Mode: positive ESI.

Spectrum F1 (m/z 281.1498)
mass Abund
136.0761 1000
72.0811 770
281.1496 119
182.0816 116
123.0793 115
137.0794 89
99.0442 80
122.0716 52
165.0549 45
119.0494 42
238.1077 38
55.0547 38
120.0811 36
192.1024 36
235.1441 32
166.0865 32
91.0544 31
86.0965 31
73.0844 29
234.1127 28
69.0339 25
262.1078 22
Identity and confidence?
[M+H]+ of C14H20N2O4; a weak lead is Val-Tyr, CC(C)C(N)C(=O)NC(Cc1ccc(O)cc1)C(=O)O or something close to it. Eluted at 38 s.
Fragment ions: 281.1496 C14H21N2O4+ precursor; 182.0816 C9H12NO3+ loss of C5H9NO; 165.0549 C9H9O3+; 136.0761 C8H10NO+; 119.0494 C8H7O+; 99.0442 C5H7O2+; 72.0811 C4H10N+
Chance of each structure for C14H20N2O4 [M+H]+: Val-Tyr, CC(C)C(N)C(=O)NC(Cc1ccc(O)cc1)C(=O)O 22%; Tyrosyl-Valine, CC(C)C(NC(=O)C(N)Cc1ccc(O)cc1)C(=O)O 5%; something else 73%

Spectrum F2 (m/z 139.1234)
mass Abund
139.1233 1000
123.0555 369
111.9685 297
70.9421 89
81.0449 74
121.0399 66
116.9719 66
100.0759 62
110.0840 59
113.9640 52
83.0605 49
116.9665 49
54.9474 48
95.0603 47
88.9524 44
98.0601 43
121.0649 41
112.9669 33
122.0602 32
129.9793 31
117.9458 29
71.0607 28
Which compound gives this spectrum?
Ion formula probably C8H15N2+. The call may need more than this one scan. Eluted at 39 s.

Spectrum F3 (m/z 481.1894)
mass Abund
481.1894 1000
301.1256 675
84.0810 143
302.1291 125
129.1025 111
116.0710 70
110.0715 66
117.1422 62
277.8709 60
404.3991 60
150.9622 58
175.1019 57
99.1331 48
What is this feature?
Neutral losses: C6H12O6 to 301.1256. Small ions: 129.1025 C6H13N2O+, 116.0710 C5H10NO2+, 110.0715 C5H8N3+, 84.0810 C5H10N+. Eluted at 39 s.

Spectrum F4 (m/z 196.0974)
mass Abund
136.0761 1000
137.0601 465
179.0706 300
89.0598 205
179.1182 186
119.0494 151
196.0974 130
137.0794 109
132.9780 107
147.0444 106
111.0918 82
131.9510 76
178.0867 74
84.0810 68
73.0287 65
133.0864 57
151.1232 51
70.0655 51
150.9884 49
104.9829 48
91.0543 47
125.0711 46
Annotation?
Tentatively Tyrosine methyl ester, COC(=O)C(N)Cc1ccc(O)cc1 (C10H13NO3, [M+H]+). Eluted at 40 s.
Fragment ions: 196.0974 C10H14NO3+ precursor; 179.0706 C10H11O3+ loss of NH3; 178.0867 C10H12NO2+ loss of H2O; 147.0444 C9H7O2+ loss of CH7NO; 137.0601 C8H9O2+ loss of C2H5NO; 136.0761 C8H10NO+ loss of C2H4O2; 119.0494 C8H7O+ loss of C2H7NO2; 91.0543 C7H7+; 89.0598 C4H9O2+; 84.0810 C5H10N+; 73.0287 C3H5O2+; 70.0655 C4H8N+
Chance of each structure for C10H13NO3 [M+H]+: Tyrosine methyl ester, COC(=O)C(N)Cc1ccc(O)cc1 52%; methyl 2-amino-3-(2-hydroxyphenyl)propanoate, COC(=O)C(N)Cc1ccccc1O 3%; something else 45%

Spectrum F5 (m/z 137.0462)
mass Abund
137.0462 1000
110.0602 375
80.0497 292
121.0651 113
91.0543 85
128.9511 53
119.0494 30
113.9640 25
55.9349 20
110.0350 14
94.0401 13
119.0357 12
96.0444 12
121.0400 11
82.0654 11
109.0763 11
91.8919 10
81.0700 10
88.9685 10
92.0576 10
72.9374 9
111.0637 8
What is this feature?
Ion formula probably C5H5N4O+. Eluted at 41 s.

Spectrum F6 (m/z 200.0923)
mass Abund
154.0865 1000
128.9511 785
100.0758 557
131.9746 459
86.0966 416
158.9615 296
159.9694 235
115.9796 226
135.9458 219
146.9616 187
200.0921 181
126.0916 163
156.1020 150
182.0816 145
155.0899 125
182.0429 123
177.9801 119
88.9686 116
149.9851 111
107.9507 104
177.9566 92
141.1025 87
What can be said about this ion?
Ion formula probably C9H14NO4+. A better scan would help confirm this. Some main peaks are unassigned, so the spectrum may be mixed. Eluted at 41 s.

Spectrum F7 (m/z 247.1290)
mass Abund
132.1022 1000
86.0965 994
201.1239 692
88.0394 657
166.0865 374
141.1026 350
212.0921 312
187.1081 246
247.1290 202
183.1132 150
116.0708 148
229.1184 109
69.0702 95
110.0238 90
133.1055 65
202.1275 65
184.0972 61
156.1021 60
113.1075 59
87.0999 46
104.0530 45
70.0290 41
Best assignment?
Likely formula C10H18N2O5 ([M+H]+, ion C10H19N2O5+). Likely class: Carboxylic acids and derivatives. Eluted at 42 s.
Fragment ions: 247.1290 C10H19N2O5+ precursor; 229.1184 C10H17N2O4+ loss of H2O; 212.0921 C10H14NO4+ loss of H2O + NH3; 201.1239 C9H17N2O3+ loss of CH2O2; 187.1081 C8H15N2O3+ loss of C2H4O2; 184.0972 C9H14NO3+ loss of CH5NO2; 183.1132 C9H15N2O2+ loss of CH2O2 + H2O; 166.0865 C9H12NO2+ loss of CH7NO3; 156.1021 C8H14NO2+ loss of C2H5NO3; 141.1026 C7H13N2O+; 132.1022 C6H14NO2+; 116.0708 C5H10NO2+; 113.1075 C6H13N2+; 110.0238 C5H4NO2+; 88.0394 C3H6NO2+; 86.0965 C5H12N+; 70.0290 C3H4NO+; 69.0702 C5H9+
Chance of each structure for C10H18N2O5 [M+H]+: aspartylleucine, CC(C)CC(NC(=O)C(N)CC(=O)O)C(=O)O 30%; Asp-Ile, CCC(C)C(NC(=O)C(N)CC(=O)O)C(=O)O 23%; something else 47%

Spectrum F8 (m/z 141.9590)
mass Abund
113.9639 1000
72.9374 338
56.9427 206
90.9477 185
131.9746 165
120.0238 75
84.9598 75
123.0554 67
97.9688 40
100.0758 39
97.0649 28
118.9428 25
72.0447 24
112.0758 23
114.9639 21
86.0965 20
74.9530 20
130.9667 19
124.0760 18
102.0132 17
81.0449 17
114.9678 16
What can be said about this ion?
Likely inorganic or metal-containing ion. Eluted at 43 s.

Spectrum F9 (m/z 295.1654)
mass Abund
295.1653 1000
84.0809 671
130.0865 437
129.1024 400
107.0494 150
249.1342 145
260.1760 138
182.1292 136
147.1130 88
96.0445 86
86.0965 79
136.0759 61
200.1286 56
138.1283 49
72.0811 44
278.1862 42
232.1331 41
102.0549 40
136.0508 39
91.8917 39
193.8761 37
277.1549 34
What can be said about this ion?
Likely formula C15H22N2O4 ([M+H]+, ion C15H23N2O4+). Eluted at 43 s.
Fragment ions: 295.1653 C15H23N2O4+ precursor; 277.1549 C15H21N2O3+ loss of H2O; 232.1331 C14H18NO2+ loss of CH5NO2; 200.1286 C10H18NO3+ loss of C5H5NO; 147.1130 C6H15N2O2+; 138.1283 C9H16N+; 136.0759 C8H10NO+; 130.0865 C6H12NO2+; 129.1024 C6H13N2O+; 107.0494 C7H7O+; 102.0549 C4H8NO2+; 96.0445 C5H6NO+; 86.0965 C5H12N+; 84.0809 C5H10N+; 72.0811 C4H10N+
Chance of each structure for C15H22N2O4 [M+H]+: NCCCCC(NC(=O)CCc1ccc(O)cc1)C(=O)O (in silico) 13%; NC(CCCCNC(=O)CCc1ccc(O)cc1)C(=O)O (in silico) 5%; something else 82%

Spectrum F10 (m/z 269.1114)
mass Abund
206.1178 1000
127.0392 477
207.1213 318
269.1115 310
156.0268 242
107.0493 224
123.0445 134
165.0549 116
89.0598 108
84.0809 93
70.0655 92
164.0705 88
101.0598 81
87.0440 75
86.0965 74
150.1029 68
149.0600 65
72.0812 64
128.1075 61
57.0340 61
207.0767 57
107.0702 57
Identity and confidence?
Ion formula C10H18N2NaO5+; adduct and structure open. A better scan would help confirm this. Eluted at 43 s.

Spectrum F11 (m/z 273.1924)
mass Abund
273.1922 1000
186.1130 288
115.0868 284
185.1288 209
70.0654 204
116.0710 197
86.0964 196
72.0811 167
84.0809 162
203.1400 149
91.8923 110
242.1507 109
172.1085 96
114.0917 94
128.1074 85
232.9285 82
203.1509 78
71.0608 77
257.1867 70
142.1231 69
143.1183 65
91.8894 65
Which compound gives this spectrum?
Likely formula C12H24N4O3 ([M+H]+, ion C12H25N4O3+). Eluted at 44 s.
Fragment ions: 273.1922 C12H25N4O3+ precursor; 242.1507 C11H20N3O3+ loss of CH5N; 203.1509 C8H19N4O2+ loss of C4H6O; 203.1400 C9H19N2O3+ loss of C3H6N2; 186.1130 C9H16NO3+ loss of C3H9N3; 185.1288 C9H17N2O2+ loss of C3H8N2O; 172.1085 C7H14N3O2+; 143.1183 C7H15N2O+; 142.1231 C8H16NO+; 128.1074 C7H14NO+; 116.0710 C5H10NO2+; 115.0868 C5H11N2O+; 114.0917 C6H12NO+; 86.0964 C5H12N+; 84.0809 C5H10N+; 72.0811 C4H10N+; 71.0608 C3H7N2+; 70.0654 C4H8N+
Chance of each structure for C12H24N4O3 [M+H]+: CCCC(=O)NC(CCCNC(=NC)NC)C(=O)O 48%; something else 52%

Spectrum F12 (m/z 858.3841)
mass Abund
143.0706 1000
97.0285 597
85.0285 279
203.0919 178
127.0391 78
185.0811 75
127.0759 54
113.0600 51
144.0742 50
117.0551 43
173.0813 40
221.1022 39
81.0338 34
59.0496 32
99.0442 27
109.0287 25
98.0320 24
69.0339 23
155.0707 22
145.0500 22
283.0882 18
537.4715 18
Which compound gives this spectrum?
Ion formula probably C33H64NO24+. Eluted at 44 s.
Fragment ions: 203.0919 C9H15O5+; 185.0811 C9H13O4+; 173.0813 C8H13O4+; 143.0706 C7H11O3+; 127.0759 C7H11O2+; 127.0391 C6H7O3+; 117.0551 C5H9O3+; 113.0600 C6H9O2+; 97.0285 C5H5O2+; 85.0285 C4H5O2+

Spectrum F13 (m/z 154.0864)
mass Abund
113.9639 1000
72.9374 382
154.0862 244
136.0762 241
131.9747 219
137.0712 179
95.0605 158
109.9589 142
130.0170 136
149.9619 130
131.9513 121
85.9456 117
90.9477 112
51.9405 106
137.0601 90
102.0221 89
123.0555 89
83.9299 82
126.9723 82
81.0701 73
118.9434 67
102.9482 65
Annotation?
Ion formula C8H12NO2+; adduct and structure open. A better scan would help confirm this. Eluted at 44 s.

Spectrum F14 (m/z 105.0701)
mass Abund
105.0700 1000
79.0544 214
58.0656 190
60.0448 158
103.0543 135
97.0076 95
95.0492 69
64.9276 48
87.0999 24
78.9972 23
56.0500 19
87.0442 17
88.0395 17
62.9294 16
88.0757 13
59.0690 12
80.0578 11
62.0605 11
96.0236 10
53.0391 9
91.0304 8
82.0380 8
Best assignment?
Ion formula C8H9+; adduct and structure open. A better scan would help confirm this. Eluted at 45 s.

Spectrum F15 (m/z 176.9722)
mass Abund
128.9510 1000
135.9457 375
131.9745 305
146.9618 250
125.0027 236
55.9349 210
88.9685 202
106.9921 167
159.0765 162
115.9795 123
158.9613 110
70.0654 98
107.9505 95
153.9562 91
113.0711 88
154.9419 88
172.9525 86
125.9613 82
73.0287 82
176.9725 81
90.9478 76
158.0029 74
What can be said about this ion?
Likely inorganic or metal-containing ion. Eluted at 46 s.

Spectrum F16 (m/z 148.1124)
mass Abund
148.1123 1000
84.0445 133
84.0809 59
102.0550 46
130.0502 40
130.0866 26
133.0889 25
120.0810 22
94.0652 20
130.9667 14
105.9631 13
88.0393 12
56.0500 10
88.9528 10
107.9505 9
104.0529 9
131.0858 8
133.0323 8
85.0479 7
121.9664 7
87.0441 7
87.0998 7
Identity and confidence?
Ion formula C10H14N+; adduct and structure open. May be an in-source fragment. Eluted at 46 s.

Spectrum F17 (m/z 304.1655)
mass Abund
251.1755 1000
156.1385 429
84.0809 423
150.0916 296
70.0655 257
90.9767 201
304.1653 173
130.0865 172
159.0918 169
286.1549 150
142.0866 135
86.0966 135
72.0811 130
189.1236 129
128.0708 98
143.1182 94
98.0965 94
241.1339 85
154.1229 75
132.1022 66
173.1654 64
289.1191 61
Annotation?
Likely formula C16H21N3O3 ([M+H]+, ion C16H22N3O3+). Eluted at 47 s.
Fragment ions: 304.1653 C16H22N3O3+ precursor; 286.1549 C16H20N3O2+ loss of H2O; 241.1339 C15H17N2O+ loss of CH5NO2; 189.1236 C8H17N2O3+; 159.0918 C10H11N2+; 156.1385 C9H18NO+; 154.1229 C9H16NO+; 150.0916 C9H12NO+; 143.1182 C7H15N2O+; 142.0866 C7H12NO2+; 132.1022 C6H14NO2+; 130.0865 C6H12NO2+; 128.0708 C6H10NO2+; 98.0965 C6H12N+; 86.0966 C5H12N+; 84.0809 C5H10N+; 72.0811 C4H10N+; 70.0655 C4H8N+

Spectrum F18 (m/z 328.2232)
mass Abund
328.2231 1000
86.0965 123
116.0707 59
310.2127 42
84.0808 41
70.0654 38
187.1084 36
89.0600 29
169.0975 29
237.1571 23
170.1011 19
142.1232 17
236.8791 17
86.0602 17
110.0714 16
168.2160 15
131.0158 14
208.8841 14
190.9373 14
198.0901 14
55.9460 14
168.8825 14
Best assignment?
Likely formula C16H29N3O4 ([M+H]+, ion C16H30N3O4+). Eluted at 47 s.
Fragment ions: 328.2231 C16H30N3O4+ precursor; 310.2127 C16H28N3O3+ loss of H2O; 187.1084 C8H15N2O3+; 169.0975 C8H13N2O2+; 142.1232 C8H16NO+; 116.0707 C5H10NO2+; 110.0714 C5H8N3+; 86.0965 C5H12N+; 86.0602 C4H8NO+; 84.0808 C5H10N+; 70.0654 C4H8N+
Chance of each structure for C16H29N3O4 [M+H]+: Leu-Val-Pro, CC(C)CC(N)C(=O)NC(C(=O)N1CCCC1C(=O)O)C(C)C 15%; Ile-Val-Pro, CCC(C)C(N)C(=O)NC(C(=O)N1CCCC1C(=O)O)C(C)C 14%; Val-Ile-Pro, CCC(C)C(NC(=O)C(N)C(C)C)C(=O)N1CCCC1C(=O)O 11%; Val-Leu-Pro, CC(C)CC(NC(=O)C(N)C(C)C)C(=O)N1CCCC1C(=O)O 7%; something else 53%

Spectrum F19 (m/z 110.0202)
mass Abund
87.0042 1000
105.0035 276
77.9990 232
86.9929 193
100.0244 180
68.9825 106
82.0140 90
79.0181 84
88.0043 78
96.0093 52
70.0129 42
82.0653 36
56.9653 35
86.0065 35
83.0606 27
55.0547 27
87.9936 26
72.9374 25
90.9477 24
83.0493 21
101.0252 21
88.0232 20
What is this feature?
Reads as magnesium adduct ion (MgC2H4N3O+). Eluted at 48 s.

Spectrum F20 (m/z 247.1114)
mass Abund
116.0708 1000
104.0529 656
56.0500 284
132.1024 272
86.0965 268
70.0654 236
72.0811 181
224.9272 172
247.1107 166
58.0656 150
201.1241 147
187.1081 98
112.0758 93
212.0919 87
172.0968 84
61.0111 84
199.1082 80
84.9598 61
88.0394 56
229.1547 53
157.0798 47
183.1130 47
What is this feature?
[M+H]+ of C10H18N2O3S; probably Methionylproline, CSCCC(N)C(=O)N1CCCC1C(=O)O or a near isomer. Eluted at 49 s.
Fragment ions: 247.1107 C10H19N2O3S+ precursor; 201.1241 C9H17N2O3+ loss of CH2S; 199.1082 C9H15N2O3+ loss of CH4S; 187.1081 C8H15N2O3+ loss of C2H4S; 183.1130 C9H15N2O2+ loss of CH4OS; 172.0968 C8H14NO3+ loss of C2H5NS; 157.0798 C7H13N2S+ loss of C3H6O3; 132.1024 C6H14NO2+; 116.0708 C5H10NO2+; 112.0758 C6H10NO+; 104.0529 C4H10NS+; 88.0394 C3H6NO2+; 86.0965 C5H12N+; 72.0811 C4H10N+; 70.0654 C4H8N+; 61.0111 C2H5S+; 58.0656 C3H8N+; 56.0500 C3H6N+
Chance of each structure for C10H18N2O3S [M+H]+: Methionylproline, CSCCC(N)C(=O)N1CCCC1C(=O)O 73%; something else 27%

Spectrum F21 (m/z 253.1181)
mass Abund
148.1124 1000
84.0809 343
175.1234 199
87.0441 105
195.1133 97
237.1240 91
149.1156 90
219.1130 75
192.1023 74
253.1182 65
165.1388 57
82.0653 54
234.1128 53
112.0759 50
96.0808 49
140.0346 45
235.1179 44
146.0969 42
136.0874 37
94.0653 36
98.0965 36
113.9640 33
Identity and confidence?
Ion formula probably C12H17N2O4+. Eluted at 49 s.
Fragment ions: 253.1182 C12H17N2O4+ precursor; 195.1133 C10H15N2O2+ loss of C2H2O2; 192.1023 C11H14NO2+ loss of CH3NO2; 175.1234 C11H15N2+ loss of CH2O4; 165.1388 C10H17N2+ loss of C2O4; 148.1124 C10H14N+; 146.0969 C10H12N+; 140.0346 C6H6NO3+; 112.0759 C6H10NO+; 96.0808 C6H10N+; 87.0441 C4H7O2+; 84.0809 C5H10N+; 82.0653 C5H8N+

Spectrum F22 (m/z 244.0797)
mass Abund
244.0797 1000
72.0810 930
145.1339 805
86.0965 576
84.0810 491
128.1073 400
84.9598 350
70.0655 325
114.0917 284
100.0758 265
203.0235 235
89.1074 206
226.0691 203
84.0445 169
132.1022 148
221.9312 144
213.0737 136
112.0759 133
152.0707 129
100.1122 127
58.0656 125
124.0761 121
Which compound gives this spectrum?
Ion formula probably C8H15NNaO6+. A better scan would help confirm this. Eluted at 49 s.
Fragment ions: 244.0797 C8H15NNaO6+ precursor; 226.0691 C8H13NNaO5+ loss of H2O; 152.0707 C8H10NO2+ loss of H5NaO4; 132.1022 C6H14NO2+; 124.0761 C7H10NO+; 114.0917 C6H12NO+; 112.0759 C6H10NO+; 100.0758 C5H10NO+; 86.0965 C5H12N+; 84.0810 C5H10N+; 84.0445 C4H6NO+; 72.0810 C4H10N+; 70.0655 C4H8N+; 58.0656 C3H8N+

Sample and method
Species: Homo sapiens
Mass spectrometer: Q Exactive
Study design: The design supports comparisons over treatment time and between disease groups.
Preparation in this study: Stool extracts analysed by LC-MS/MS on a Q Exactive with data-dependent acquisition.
Time: week 6
Clinical group: Crohn's disease
Material: feces
Title: Untargeted Metabolomics Samples UCSD
Tags: untargeted metabolomics, LCMS
